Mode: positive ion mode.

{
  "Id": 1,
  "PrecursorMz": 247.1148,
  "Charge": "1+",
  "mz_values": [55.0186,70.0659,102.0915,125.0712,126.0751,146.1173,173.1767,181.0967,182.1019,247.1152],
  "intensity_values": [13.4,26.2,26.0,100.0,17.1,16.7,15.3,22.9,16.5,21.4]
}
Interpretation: Fragments with one fitting formula: 125.0712 C6H9N2O+, 102.0915 C5H12NO+. Retention time: 1.2 min. Collision energy 55.

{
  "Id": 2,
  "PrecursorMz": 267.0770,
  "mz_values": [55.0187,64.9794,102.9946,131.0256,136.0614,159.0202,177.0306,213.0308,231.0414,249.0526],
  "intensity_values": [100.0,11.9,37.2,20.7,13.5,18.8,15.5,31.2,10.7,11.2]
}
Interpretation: Tentatively Cyclo(L-Pro-OMet), C[S+]([O-])CCC1NC(=O)C2CCCN2C1=O or a related isomer (C10H16N2O3S, [M+Na]+). Another ion of the same compound would help confirm this. Retention time: 1.2 min. Collision energy 55.
Peak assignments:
  213.0308 C6H10N2NaO3S+
  177.0306 C3H10N2NaO3S+
  159.0202 C3H8N2NaO2S+
  131.0256 C2H8N2NaOS+
  55.0187 C3H3O+

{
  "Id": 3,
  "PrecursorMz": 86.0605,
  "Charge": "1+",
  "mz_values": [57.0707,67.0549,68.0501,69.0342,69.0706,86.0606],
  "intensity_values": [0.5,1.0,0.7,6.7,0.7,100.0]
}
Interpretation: Mass differences fit NH3 to 69.0342, H2O to 68.0501. Retention time: 1.2 min. Collision energy 55.

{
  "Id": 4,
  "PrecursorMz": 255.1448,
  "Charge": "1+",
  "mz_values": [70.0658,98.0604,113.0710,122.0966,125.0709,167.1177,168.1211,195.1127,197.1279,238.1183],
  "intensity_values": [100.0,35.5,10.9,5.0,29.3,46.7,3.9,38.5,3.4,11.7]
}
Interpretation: C11H19N4O3+; most likely C11H18N4O3 as [M+H]+. No structure assigned. Retention time: 1.2 min. Collision energy 55.
Structure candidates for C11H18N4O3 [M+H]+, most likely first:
  NC(=O)NCCCC1NC(=O)C2CCCN2C1=O (in silico), p=0.20
  other, p=0.80
Peak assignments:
  238.1183 C11H16N3O3+
  195.1127 C10H15N2O2+
  167.1177 C9H15N2O+
  125.0709 C6H9N2O+
  122.0966 C8H12N+
  113.0710 C5H9N2O+
  98.0604 C5H8NO+
  70.0658 C4H8N+

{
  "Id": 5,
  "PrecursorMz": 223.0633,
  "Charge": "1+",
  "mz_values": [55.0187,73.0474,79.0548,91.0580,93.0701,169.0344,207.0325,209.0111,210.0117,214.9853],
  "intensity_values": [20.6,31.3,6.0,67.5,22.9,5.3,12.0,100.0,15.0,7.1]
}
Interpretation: Fragments with one fitting formula: 93.0701 C7H9+, 79.0548 C6H7+. Retention time: 1.2 min. Collision energy 55.

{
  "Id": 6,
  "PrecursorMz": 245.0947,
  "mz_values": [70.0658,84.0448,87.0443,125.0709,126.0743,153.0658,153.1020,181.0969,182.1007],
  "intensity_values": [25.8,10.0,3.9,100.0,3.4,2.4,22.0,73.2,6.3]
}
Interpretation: Tentatively Cyclo(L-Pro-OMet), C[S+]([O-])CCC1NC(=O)C2CCCN2C1=O or a related isomer (C10H16N2O3S, [M+H]+). Likely class: Carboxylic acids and derivatives. Retention time: 1.2 min. Collision energy 55.
Structure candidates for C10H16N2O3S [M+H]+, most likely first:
  Cyclo(L-Pro-OMet), C[S+]([O-])CCC1NC(=O)C2CCCN2C1=O, p=0.64
  other, p=0.36
Peak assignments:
  181.0969 C9H13N2O2+
  153.1020 C8H13N2O+
  125.0709 C6H9N2O+
  84.0448 C4H6NO+
  70.0658 C4H8N+

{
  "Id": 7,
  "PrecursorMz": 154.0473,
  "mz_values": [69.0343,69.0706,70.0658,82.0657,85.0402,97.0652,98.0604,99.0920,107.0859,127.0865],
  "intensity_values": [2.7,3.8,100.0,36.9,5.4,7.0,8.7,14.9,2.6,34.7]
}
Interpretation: Tentative composition C5H9NNaO3+. Retention time: 1.2 min. Collision energy 55.
Peak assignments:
  70.0658 C4H8N+

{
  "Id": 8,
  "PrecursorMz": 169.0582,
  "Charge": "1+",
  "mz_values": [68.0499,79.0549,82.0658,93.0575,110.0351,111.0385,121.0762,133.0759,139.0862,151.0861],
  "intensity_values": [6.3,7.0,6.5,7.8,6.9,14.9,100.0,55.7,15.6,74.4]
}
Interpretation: Composition C5H10N2NaO3+; not identified further. Another ion of the same compound would help confirm this. Some main peaks are unassigned, so the spectrum may be mixed. Retention time: 1.2 min. Collision energy 55.

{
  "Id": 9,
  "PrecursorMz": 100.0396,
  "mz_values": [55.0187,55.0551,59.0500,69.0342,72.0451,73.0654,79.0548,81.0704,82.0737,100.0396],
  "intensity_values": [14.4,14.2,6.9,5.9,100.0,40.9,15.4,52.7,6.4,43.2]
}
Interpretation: Mass differences fit CO to 72.0451, CH3NO to 55.0187. Retention time: 1.2 min. Collision energy 55.

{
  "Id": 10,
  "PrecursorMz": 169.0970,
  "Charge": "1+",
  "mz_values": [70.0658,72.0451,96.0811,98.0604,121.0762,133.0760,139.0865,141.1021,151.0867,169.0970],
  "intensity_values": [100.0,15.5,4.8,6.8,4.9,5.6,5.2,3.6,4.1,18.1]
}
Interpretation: [M+H]+ of C8H12N2O2; best candidate, uncertain: Cyclo(-Ala-Pro), CC1N=C(O)C2CCCN2C1=O. Likely class: Carboxylic acids and derivatives. Retention time: 1.3 min. Collision energy 55.
Structure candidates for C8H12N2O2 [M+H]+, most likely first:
  Cyclo(-Ala-Pro), CC1N=C(O)C2CCCN2C1=O, p=0.70
  other, p=0.30
Peak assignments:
  169.0970 C8H13N2O2+ precursor
  151.0867 C8H11N2O+
  139.0865 C7H11N2O+
  133.0760 C8H9N2+
  121.0762 C7H9N2+
  98.0604 C5H8NO+
  96.0811 C6H10N+
  72.0451 C3H6NO+
  70.0658 C4H8N+

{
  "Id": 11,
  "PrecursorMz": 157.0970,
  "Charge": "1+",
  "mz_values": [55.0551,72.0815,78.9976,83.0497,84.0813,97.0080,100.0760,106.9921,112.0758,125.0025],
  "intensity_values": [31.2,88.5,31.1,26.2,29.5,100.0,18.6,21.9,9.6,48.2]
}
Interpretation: C7H13N2O2+; most likely C7H12N2O2 as [M+H]+. No structure assigned. Some main peaks are unassigned, so the spectrum may be mixed. Retention time: 1.3 min. Collision energy 55.

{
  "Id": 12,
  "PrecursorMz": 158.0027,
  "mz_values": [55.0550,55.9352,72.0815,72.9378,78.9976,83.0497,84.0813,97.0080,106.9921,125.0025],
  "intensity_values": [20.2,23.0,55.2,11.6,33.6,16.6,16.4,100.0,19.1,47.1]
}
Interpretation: Unassigned. Retention time: 1.3 min. Collision energy 55.

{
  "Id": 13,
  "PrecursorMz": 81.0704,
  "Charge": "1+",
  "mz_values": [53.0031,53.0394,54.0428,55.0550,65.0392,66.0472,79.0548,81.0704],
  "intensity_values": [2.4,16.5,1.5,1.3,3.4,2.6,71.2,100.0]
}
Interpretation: Mass differences fit C2H4 to 53.0394. Fragments with one fitting formula: 79.0548 C6H7+. Retention time: 1.3 min. Collision energy 55.

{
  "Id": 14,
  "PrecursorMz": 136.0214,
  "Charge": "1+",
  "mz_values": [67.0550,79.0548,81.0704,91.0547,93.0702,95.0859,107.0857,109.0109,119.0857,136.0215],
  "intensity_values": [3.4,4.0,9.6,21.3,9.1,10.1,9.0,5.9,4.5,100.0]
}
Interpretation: Tentative composition C7H6NS+. Retention time: 1.3 min. Collision energy 55.

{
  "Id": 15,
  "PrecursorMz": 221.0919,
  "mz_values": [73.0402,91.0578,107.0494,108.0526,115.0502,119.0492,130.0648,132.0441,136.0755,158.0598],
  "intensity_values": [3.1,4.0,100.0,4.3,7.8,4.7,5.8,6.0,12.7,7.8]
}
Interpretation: Tentatively O=C1CNC(=O)C(Cc2ccc(O)cc2)N1 or a related isomer (C11H12N2O3, [M+H]+). Likely class: Carboxylic acids and derivatives. Retention time: 1.4 min. Collision energy 55.
Structure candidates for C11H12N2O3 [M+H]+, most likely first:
  O=C1CNC(=O)C(Cc2ccc(O)cc2)N1, p=0.70
  5-[(4-hydroxyphenyl)methyl]-1,3-diazinane-2,4-dione, O=C1NCC(Cc2ccc(O)cc2)C(=O)N1, p=0.03
  other, p=0.27
Peak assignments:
  158.0598 C10H8NO+
  136.0755 C8H10NO+
  132.0441 C8H6NO+
  130.0648 C9H8N+
  119.0492 C8H7O+
  115.0502 C4H7N2O2+
  107.0494 C7H7O+

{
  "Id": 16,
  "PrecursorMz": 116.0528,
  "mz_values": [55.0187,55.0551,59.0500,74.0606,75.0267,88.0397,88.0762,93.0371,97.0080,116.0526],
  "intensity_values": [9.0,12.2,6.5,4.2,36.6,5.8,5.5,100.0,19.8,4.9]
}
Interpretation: Tentative composition C5H10NS+. Some main peaks are unassigned, so the spectrum may be mixed. Retention time: 1.4 min. Collision energy 55.

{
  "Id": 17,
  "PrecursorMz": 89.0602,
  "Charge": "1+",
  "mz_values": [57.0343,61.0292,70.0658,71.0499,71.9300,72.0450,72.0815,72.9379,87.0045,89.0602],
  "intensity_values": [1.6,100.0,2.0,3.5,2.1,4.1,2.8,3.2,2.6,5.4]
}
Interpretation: C4H9O2+; most likely C4H8O2 as [M+H]+. No structure assigned. Retention time: 1.4 min. Collision energy 55.
Structure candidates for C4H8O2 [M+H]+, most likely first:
  Ethyl acetate, CCOC(C)=O, p=0.41
  2-methoxy-3-methyloxirane, COC1OC1C, p=0.05
  2-methyloxetan-2-ol, CC1(O)CCO1, p=0.04
  other, p=0.50
Peak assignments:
  89.0602 C4H9O2+ precursor
  61.0292 C2H5O2+

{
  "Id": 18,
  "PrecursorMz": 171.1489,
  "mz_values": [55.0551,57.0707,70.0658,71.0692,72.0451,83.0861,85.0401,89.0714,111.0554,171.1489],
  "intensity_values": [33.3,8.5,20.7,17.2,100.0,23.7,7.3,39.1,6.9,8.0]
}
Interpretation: C9H19N2O+; most likely C9H18N2O as [M+H]+. No structure assigned. Retention time: 1.4 min. Collision energy 55.
Structure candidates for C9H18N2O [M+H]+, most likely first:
  3-Cyclohexyl-1,1-dimethylurea, CN(C)C(=O)NC1CCCCC1, p=0.27
  other, p=0.73
Peak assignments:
  171.1489 C9H19N2O+ precursor
  89.0714 C3H9N2O+
  85.0401 C3H5N2O+
  83.0861 C6H11+
  72.0451 C3H6NO+
  70.0658 C4H8N+
  57.0707 C4H9+
  55.0551 C4H7+

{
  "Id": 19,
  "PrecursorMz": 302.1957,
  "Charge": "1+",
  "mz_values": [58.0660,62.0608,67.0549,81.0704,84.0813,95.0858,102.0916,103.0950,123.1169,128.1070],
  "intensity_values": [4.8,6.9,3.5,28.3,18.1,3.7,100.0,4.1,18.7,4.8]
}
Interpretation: [M+H]+ of C15H27NO5; best candidate, uncertain: CC1(C)CC(OC(=O)CCC(=O)O)CC(C)(C)N1CCO. Retention time: 1.4 min. Collision energy 55.
Structure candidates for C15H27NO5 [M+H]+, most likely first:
  CC1(C)CC(OC(=O)CCC(=O)O)CC(C)(C)N1CCO, p=0.64
  CC1(C)CC(O)CC(C)(C)N1CCOC(=O)CCC(=O)O, p=0.05
  CCON1C(C)(C)CC(OC(=O)CCC(=O)O)CC1(C)C, p=0.04
  CC(O)N1C(C)(C)CC(OC(=O)CCC(=O)O)CC1(C)C, p=0.03
  other, p=0.24
Peak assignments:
  128.1070 C7H14NO+
  123.1169 C9H15+
  102.0916 C5H12NO+
  84.0813 C5H10N+
  81.0704 C6H9+
  62.0608 C2H8NO+
  58.0660 C3H8N+

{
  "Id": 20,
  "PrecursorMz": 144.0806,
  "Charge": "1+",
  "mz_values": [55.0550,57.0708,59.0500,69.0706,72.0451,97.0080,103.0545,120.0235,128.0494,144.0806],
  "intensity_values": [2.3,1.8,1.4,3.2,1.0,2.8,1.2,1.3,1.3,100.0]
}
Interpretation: Composition C10H10N+; not identified further. Retention time: 1.4 min. Collision energy 55.

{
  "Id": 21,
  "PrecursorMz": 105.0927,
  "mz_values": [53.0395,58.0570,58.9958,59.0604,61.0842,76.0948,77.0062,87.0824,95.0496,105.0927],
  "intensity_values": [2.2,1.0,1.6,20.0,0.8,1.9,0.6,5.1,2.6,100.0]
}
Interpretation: Mass differences fit H2O to 87.0824. Retention time: 1.5 min. Collision energy 55.

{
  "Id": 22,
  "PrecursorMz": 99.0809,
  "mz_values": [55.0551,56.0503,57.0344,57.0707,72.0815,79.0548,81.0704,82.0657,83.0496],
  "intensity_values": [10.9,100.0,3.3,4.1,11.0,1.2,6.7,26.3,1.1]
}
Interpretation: Fragments with one fitting formula: 81.0704 C6H9+. Retention time: 1.5 min. Collision energy 55.

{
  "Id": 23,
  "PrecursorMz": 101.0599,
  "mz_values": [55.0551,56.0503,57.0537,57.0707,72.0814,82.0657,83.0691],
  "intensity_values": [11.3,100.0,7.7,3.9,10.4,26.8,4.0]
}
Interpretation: C5H9O2+; most likely C5H8O2 as [M+H]+. No structure assigned. The spectrum may be mixed. Retention time: 1.5 min. Collision energy 55.

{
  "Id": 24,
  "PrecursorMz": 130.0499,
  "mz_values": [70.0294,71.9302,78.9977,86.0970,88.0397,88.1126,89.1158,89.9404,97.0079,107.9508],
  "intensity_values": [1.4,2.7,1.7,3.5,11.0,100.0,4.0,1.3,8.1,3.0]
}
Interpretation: Fragments with one fitting formula: 88.0397 C3H6NO2+. The spectrum may be mixed. Retention time: 1.5 min. Collision energy 55.

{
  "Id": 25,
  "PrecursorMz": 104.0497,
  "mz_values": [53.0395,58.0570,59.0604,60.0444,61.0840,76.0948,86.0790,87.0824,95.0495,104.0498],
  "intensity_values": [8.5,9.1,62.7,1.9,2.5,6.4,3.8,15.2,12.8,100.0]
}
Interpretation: Composition C7H6N+; not identified further. This scan alone may not settle the call. Retention time: 1.5 min. Collision energy 55.

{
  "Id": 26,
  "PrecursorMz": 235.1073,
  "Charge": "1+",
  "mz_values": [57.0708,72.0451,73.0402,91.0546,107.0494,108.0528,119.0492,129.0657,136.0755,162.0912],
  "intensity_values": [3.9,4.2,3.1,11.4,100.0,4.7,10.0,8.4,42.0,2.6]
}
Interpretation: Tentatively cyclo(L-Tyr-Ala), CC1NC(=O)C(Cc2ccc(O)cc2)NC1=O or a related isomer (C12H14N2O3, [M+H]+). Likely class: Carboxylic acids and derivatives. Retention time: 1.6 min. Collision energy 55.
Structure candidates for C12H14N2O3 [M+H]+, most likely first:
  cyclo(L-Tyr-Ala), CC1NC(=O)C(Cc2ccc(O)cc2)NC1=O, p=0.66
  CC(O)C1=NC(Cc2ccc(O)cc2)C(=O)N1 (in silico), p=0.03
  other, p=0.31
Peak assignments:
  136.0755 C8H10NO+
  129.0657 C5H9N2O2+
  119.0492 C8H7O+
  107.0494 C7H7O+
  91.0546 C7H7+
  72.0451 C3H6NO+

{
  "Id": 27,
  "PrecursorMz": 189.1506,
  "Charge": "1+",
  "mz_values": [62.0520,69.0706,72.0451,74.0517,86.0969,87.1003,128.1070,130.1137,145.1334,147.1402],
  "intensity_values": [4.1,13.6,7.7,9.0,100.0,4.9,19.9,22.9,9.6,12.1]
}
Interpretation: N-(5-acetamidopentyl)acetamide, CC(=O)NCCCCCNC(C)=O; C9H18N2O2, [M+H]+. No standard was run. Likely class: Carboxylic acids and derivatives. The selected precursor is its M+2 isotope peak. Retention time: 1.6 min. Collision energy 55.

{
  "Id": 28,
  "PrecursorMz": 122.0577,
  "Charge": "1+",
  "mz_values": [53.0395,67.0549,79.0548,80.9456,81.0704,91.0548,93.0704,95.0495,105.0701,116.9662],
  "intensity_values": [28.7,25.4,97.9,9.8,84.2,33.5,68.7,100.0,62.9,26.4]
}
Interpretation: Tentative composition C5H9NNaO+. Another ion of the same compound would help confirm this. Some main peaks are unassigned, so the spectrum may be mixed. Retention time: 1.6 min. Collision energy 55.

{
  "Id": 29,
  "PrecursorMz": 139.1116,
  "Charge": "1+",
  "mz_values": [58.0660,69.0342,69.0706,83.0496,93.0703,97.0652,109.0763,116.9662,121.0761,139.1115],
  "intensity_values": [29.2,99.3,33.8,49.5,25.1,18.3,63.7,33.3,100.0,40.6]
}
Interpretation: Mass differences fit C3H6 to 97.0652, C2H6O to 93.0703, C4H8 to 83.0496. Fragments with one fitting formula: 109.0763 C6H9N2+, 97.0652 C6H9O+, 93.0703 C7H9+, 83.0496 C5H7O+. Retention time: 1.7 min. Collision energy 55.

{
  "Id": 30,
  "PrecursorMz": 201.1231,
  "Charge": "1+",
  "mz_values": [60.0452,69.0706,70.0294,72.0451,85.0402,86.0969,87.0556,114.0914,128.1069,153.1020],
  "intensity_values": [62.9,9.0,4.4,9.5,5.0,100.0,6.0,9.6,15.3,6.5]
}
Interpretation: C9H17N2O3+; most likely C9H16N2O3 as [M+H]+. No structure assigned. Retention time: 1.7 min. Collision energy 55.
Structure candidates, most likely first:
  CC(C)CC1N=C(O)C(CO)N=C1O as [M+H]+, p=0.30
  Cyclo-(Ile-Ser), CCC(C)C1NC(=O)C(CO)NC1=O as [M+H]+, p=0.14
  Serylleucine, CC(C)CC(NC(=O)C(N)CO)C(=O)O as [M+H-H2O]+, p=0.05
  other, p=0.51
Peak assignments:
  153.1020 C8H13N2O+
  128.1069 C7H14NO+
  114.0914 C6H12NO+
  87.0556 C3H7N2O+
  86.0969 C5H12N+
  85.0402 C3H5N2O+
  72.0451 C3H6NO+
  70.0294 C3H4NO+
  69.0706 C5H9+
  60.0452 C2H6NO+

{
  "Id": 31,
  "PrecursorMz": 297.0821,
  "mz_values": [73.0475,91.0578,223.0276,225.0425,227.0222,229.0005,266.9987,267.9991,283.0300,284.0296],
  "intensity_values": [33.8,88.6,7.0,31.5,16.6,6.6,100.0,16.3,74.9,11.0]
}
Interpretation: Reads as siloxane background ion. Retention time: 1.7 min. Collision energy 55.

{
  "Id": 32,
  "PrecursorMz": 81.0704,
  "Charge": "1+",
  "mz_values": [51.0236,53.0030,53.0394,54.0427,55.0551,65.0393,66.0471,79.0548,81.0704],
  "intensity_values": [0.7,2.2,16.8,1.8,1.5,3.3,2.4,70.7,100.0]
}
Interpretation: Mass differences fit C2H4 to 53.0394. Fragments with one fitting formula: 79.0548 C6H7+. Retention time: 1.8 min. Collision energy 55.

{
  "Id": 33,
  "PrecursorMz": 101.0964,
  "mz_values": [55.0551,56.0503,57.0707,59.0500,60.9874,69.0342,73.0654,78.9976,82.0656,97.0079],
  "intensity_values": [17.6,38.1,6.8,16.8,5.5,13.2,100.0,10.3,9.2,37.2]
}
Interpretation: Tentative composition C6H13O+. The spectrum may be mixed. Retention time: 1.8 min. Collision energy 55.
Structure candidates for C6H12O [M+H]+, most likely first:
  2-ethyl-2-methylcyclopropan-1-ol, CCC1(C)CC1O, p=0.09
  2-Methylpentanal, CCCC(C)C=O, p=0.08
  2-Hexanone, CCCCC(C)=O, p=0.07
  1-ethoxy-2-methylcyclopropane, CCOC1CC1C, p=0.05
  other, p=0.71
Peak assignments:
  73.0654 C4H9O+
  59.0500 C3H7O+
  57.0707 C4H9+
  55.0551 C4H7+

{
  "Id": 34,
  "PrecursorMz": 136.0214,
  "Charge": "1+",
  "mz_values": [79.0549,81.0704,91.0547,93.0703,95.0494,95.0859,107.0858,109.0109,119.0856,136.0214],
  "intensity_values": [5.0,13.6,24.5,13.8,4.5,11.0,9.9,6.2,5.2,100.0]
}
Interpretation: Tentative composition C7H6NS+. Retention time: 1.8 min. Collision energy 55.

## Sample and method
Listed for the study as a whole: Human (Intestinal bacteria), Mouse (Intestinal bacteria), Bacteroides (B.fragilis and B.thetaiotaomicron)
Acquired on: Thermo Q-Exactive HF
This injection: time: 24 h; material: culture medium supernatant; treatment: 13C-labelled inulin tracer; method: Fmoc-derivatization-LC-HRMS
Dataset: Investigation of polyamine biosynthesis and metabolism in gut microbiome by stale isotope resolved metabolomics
